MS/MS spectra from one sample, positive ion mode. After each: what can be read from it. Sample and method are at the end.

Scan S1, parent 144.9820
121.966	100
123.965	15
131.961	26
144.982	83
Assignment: Reads as inorganic or metal-containing ion. tR 830 s.

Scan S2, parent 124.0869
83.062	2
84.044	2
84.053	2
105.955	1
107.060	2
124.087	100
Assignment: Composition C6H10N3+; not identified further. tR 834 s.

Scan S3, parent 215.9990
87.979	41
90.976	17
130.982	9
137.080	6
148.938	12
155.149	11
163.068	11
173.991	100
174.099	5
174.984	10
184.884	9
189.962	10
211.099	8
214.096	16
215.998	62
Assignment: Reads as inorganic or metal-containing ion. A better scan would help confirm this. tR 849 s.

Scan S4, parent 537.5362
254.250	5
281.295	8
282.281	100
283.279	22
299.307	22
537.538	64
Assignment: [M+H]+ of C34H68N2O2; a weak lead is N-[2-(hexadecanoylamino)ethyl]hexadecanamide, CCCCCCCCCCCCCCCC(=O)NCCNC(=O)CCCCCCCCCCCCCCC or something close to it. Class: Fatty Acyls. A better scan would help confirm this. tR 856 s.
Peak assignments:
- 537.538 = C34H69N2O2+ (precursor)
- 299.307 = C18H39N2O+
- 282.281 = C18H36NO+
- 281.295 = C18H37N2+
Possible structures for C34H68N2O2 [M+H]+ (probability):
- N-[2-(hexadecanoylamino)ethyl]hexadecanamide, CCCCCCCCCCCCCCCC(=O)NCCNC(=O)CCCCCCCCCCCCCCC (0.59)
- none of these (0.41)

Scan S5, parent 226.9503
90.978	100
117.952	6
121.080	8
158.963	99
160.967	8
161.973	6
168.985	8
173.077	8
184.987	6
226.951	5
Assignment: Reads as salt cluster ion (C3HO4F3Na3+). A better scan would help confirm this. tR 874 s.

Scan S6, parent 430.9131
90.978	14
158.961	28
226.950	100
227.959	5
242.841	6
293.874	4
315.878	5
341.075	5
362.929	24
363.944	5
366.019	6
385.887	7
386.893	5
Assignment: Reads as inorganic or metal-containing ion. tR 874 s.

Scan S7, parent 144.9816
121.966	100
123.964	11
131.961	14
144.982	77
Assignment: Reads as inorganic or metal-containing ion. tR 876 s.

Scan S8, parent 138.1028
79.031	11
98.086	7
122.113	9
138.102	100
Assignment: Tentative composition C7H12N3+. tR 876 s.

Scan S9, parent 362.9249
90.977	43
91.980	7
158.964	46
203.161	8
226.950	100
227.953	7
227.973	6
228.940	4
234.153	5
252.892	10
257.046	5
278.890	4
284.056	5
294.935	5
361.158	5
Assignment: Reads as inorganic or metal-containing ion. tR 876 s.

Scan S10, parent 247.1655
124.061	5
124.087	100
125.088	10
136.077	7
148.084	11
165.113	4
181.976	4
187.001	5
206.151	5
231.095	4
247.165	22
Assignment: Composition C12H19N6+; not identified further. A better scan would help confirm this. tR 878 s.
Peak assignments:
- 247.165 = C12H19N6+ (precursor)
- 165.113 = C8H13N4+ loss of C4H6N2
- 124.087 = C6H10N3+

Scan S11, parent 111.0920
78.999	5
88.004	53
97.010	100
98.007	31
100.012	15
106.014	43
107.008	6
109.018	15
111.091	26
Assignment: Tentative composition C6H11N2+. A better scan would help confirm this. Much of the strong signal is not assigned to this ion. tR 878 s.

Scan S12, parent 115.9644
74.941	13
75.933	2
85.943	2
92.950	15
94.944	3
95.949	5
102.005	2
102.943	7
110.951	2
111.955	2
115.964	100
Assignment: Reads as inorganic or metal-containing ion. tR 880 s.

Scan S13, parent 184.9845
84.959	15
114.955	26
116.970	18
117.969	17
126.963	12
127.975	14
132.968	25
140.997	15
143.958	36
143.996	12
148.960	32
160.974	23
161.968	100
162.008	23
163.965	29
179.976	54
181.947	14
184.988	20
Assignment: Reads as inorganic or metal-containing ion. A better scan would help confirm this. tR 882 s.

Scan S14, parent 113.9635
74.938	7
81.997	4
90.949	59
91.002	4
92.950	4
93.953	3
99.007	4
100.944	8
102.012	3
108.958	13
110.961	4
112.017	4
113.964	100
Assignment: Reads as inorganic or metal-containing ion. tR 883 s.

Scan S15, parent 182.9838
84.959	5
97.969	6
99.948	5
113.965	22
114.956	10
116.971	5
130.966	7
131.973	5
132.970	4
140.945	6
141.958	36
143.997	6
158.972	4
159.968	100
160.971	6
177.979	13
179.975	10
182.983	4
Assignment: Reads as inorganic or metal-containing ion. tR 883 s.

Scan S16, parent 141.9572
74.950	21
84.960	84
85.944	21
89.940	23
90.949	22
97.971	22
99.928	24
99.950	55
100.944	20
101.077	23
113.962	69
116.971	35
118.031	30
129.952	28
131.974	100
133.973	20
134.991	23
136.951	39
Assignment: Reads as inorganic or metal-containing ion. A better scan would help confirm this. tR 885 s.

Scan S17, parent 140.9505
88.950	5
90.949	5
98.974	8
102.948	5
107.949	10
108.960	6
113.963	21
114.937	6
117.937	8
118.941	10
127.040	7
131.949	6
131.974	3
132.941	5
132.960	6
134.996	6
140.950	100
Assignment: Reads as inorganic or metal-containing ion. A better scan would help confirm this. tR 887 s.

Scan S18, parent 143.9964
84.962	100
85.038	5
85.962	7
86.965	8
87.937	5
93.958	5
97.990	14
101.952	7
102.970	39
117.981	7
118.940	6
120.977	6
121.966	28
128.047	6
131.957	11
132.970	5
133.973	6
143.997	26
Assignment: Reads as inorganic or metal-containing ion. tR 890 s.

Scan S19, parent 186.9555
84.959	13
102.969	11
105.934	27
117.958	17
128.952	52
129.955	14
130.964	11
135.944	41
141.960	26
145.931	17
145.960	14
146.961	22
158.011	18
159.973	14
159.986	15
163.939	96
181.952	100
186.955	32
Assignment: Reads as inorganic or metal-containing ion. A better scan would help confirm this. tR 891 s.

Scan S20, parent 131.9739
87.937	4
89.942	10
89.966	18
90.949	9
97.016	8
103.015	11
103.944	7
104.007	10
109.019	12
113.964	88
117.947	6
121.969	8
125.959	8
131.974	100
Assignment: Reads as inorganic or metal-containing ion. tR 894 s.

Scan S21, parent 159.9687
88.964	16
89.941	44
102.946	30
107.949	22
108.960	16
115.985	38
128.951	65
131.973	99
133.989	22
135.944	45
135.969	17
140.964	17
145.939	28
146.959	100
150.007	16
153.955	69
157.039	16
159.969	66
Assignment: Reads as inorganic or metal-containing ion. A better scan would help confirm this. tR 894 s.

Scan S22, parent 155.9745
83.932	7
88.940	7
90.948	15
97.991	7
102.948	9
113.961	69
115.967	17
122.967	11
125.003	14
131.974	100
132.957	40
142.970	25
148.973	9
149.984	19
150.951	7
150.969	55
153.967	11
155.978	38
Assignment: Reads as iron adduct ion (FeC4H6NO2+). tR 896 s.

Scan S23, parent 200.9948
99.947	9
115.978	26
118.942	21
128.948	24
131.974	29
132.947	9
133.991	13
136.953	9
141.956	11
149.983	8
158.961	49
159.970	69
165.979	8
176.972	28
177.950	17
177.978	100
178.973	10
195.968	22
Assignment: Reads as inorganic or metal-containing ion. tR 896 s.

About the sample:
Organism: Citrus sinensis
Acquired on: maXis 4G
Extract: ethanol (100%)
Material: leaf
Dataset: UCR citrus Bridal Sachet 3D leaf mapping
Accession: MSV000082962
